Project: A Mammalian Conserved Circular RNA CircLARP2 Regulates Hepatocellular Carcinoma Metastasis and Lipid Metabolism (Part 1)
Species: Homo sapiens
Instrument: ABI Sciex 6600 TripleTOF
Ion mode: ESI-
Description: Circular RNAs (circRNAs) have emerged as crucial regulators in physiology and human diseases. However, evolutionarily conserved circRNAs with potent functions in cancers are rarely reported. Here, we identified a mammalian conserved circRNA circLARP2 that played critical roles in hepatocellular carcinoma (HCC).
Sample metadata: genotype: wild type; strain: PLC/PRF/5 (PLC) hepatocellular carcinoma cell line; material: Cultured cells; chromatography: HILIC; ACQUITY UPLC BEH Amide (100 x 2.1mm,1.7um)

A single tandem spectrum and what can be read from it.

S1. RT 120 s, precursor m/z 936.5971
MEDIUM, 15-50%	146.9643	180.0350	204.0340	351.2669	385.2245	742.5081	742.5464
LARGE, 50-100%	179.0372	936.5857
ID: Tentatively the lipid PS 43:6 (C49H84NO10P, [M+CH3COO]-). Estimated probability 0.57.
Peak formulas, by exact mass: 385.2245: C20H33O7- | 936.5857: precursor
